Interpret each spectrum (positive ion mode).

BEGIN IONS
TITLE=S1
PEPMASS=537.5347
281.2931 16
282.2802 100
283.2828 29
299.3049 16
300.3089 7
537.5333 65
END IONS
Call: Ion formula C34H69N2O2+; adduct and structure open. A better scan would help confirm this. It comes off at 10.5 min.

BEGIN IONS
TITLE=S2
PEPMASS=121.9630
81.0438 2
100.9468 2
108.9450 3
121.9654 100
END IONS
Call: Reads as inorganic or metal-containing ion. A better scan would help confirm this. It comes off at 10.4 min.

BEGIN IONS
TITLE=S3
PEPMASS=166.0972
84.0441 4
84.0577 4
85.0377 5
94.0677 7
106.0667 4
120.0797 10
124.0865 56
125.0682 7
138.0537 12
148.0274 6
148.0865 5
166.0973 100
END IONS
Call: Ion C8H12N3O+, likely [M+H]+ of C8H11N3O; structure open. Likely class: Organonitrogen compounds. A better scan would help confirm this. It comes off at 10.2 min.
Peak assignments: 84.0441 = C4H6NO+ (loss of C4H6N2) | 124.0865 = C6H10N3+ (loss of C2H2O) | 148.0865 = C8H10N3+ (loss of H2O) | 166.0973 = precursor

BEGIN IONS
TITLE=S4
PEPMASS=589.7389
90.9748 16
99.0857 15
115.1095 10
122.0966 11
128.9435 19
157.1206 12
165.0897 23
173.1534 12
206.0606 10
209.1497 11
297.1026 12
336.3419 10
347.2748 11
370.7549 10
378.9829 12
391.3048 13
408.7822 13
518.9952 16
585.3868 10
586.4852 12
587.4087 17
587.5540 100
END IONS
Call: By mass alone: 173.1534 C10H21O2+, 122.0966 C8H12N+. It comes off at 10.4 min.

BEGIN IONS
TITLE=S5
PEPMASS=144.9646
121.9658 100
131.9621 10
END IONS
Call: Reads as inorganic or metal-containing ion. It comes off at 10.4 min.

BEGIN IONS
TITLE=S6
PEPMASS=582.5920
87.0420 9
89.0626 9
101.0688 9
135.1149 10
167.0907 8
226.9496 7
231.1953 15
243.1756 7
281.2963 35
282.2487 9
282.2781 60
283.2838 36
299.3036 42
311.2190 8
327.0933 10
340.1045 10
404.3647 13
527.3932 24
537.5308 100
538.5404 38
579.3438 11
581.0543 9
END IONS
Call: Best ion formula, uncertain: C36H76N3O2+. A better scan would help confirm this. It comes off at 10.5 min.

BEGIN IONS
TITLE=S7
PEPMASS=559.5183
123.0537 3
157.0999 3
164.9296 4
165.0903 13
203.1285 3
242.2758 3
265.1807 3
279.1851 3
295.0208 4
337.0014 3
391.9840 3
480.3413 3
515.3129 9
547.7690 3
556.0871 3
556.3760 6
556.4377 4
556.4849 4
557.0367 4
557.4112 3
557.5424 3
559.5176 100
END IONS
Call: Best ion formula, uncertain: C34H68N2NaO2+. Another ion of the same compound would help confirm this. It comes off at 10.4 min.

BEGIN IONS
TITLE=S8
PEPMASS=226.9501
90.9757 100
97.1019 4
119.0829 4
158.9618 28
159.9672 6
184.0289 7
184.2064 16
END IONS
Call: Likely salt cluster ion: C3H3O6Na4+. A better scan would help confirm this. It comes off at 10.3 min.

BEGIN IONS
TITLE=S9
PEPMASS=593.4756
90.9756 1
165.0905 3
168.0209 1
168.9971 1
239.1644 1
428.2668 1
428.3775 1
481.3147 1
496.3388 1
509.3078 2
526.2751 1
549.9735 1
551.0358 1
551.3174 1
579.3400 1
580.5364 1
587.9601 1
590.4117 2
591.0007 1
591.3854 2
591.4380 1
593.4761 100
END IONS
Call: Best ion formula, uncertain: C36H65O6+. A better scan would help confirm this. It comes off at 10.3 min.

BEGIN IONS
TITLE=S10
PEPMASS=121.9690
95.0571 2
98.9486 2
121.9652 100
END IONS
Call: Reads as inorganic or metal-containing ion. A better scan would help confirm this. It comes off at 10.1 min.

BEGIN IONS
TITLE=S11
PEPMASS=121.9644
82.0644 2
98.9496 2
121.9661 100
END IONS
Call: Reads as inorganic or metal-containing ion. A better scan would help confirm this. It comes off at 10.1 min.

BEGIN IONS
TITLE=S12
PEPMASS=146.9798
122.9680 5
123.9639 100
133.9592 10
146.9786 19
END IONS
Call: Reads as inorganic or metal-containing ion. It comes off at 10.1 min.

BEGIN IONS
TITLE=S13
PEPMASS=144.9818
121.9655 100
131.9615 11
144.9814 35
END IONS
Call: Reads as inorganic or metal-containing ion. It comes off at 10.2 min.

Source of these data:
Sample origin: Homo sapiens
Instrument: maXis impact HD
Method: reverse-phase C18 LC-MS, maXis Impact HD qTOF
Extract: 90% ethanol-water
Material: stool (fecal swab)
Study: American Gut Phase 1 - Metabolomics
MassIVE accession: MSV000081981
